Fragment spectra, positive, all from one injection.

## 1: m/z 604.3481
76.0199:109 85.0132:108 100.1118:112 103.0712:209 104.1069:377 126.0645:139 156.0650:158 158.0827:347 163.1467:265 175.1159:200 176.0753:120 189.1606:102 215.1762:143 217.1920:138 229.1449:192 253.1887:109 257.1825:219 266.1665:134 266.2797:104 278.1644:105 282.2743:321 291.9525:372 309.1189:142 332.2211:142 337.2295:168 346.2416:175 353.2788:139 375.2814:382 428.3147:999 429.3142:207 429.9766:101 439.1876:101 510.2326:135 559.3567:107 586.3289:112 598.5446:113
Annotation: Mass differences fit C6H8O6 to 428.3147. By mass alone: 104.1069 C5H14NO+, 100.1118 C6H14N+. Commonly read as 104.1069 (choline), though other structures fit.

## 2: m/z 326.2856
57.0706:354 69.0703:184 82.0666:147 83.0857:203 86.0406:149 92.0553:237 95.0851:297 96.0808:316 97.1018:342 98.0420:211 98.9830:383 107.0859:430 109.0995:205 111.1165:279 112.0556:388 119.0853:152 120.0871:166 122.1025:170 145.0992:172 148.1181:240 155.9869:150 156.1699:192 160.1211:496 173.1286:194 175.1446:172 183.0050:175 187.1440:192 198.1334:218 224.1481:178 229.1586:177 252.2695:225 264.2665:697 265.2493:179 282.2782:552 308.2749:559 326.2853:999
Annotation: Mass differences fit H2O to 308.2749. By mass alone: 119.0853 C9H11+, 111.1165 C8H15+, 107.0859 C8H11+, 97.1018 C7H13+, 96.0808 C6H10N+, 95.0851 C7H11+, 83.0857 C6H11+, 69.0703 C5H9+, 57.0706 C4H9+.

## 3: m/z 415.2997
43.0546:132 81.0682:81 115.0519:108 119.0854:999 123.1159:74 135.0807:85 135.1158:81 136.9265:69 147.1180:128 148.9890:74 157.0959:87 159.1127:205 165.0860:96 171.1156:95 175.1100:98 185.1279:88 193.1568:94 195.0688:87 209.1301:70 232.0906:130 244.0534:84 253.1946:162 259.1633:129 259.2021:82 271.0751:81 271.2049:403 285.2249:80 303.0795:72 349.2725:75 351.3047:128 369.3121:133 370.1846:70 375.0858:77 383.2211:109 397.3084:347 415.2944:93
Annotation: By mass alone: 119.0854 C9H11+, 43.0546 C3H7+.

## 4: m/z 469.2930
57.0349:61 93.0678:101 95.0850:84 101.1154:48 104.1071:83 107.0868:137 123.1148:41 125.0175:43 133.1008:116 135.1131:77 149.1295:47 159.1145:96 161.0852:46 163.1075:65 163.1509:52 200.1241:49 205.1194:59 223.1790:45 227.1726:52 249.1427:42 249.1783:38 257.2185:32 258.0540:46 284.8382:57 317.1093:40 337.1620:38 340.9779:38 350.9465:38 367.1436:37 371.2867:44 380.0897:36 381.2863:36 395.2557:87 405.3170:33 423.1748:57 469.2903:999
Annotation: By mass alone: 133.1008 C10H13+, 104.1071 C5H14NO+, 95.0850 C7H11+. Commonly read as 104.1071 (choline), though other structures fit.

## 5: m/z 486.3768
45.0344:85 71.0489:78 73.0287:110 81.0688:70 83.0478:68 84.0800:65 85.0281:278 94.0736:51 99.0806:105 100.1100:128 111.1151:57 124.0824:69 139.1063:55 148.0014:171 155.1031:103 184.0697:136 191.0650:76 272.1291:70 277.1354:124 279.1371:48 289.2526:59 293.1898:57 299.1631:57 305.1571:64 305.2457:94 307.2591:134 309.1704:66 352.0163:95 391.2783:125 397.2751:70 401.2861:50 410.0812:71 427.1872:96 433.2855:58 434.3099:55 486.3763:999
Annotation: By mass alone: 85.0281 C4H5O2+, 84.0800 C5H10N+, 73.0287 C3H5O2+, 45.0344 C2H5O+. Commonly read as 84.0800 (lysine or pipecolate immonium), though other structures fit.

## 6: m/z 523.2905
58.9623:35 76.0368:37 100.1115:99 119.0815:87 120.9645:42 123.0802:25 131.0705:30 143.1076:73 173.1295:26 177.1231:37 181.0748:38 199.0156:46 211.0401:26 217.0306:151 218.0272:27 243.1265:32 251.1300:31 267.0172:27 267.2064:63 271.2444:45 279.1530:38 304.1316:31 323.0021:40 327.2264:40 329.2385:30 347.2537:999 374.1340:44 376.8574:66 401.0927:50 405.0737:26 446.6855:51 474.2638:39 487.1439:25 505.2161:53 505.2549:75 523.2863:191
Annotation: By mass alone: 143.1076 C8H15O2+, 100.1115 C6H14N+.

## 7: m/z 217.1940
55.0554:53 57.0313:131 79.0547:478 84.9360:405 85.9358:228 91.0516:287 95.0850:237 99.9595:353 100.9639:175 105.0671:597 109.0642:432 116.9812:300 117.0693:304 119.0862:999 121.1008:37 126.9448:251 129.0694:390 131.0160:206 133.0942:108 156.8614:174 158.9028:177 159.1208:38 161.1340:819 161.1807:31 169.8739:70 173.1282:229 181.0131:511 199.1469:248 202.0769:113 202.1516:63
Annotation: Ion formula probably C16H25+. The call may need more than this one scan. Much of the strong signal is not assigned to this ion.

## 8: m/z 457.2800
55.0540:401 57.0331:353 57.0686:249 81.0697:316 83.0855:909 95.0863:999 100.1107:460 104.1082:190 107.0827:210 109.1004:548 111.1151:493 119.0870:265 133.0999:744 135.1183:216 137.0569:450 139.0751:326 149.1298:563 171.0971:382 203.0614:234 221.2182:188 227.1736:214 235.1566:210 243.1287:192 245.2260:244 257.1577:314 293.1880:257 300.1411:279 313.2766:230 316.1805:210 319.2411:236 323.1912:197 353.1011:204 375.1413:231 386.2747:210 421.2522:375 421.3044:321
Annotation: Ion formula probably C24H41O8+.

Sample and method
Species: Homo sapiens
Acquired on: 6545 Q-TOF LC/MS
Dataset: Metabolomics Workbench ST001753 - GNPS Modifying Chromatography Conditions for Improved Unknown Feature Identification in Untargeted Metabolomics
Tags: GNPS
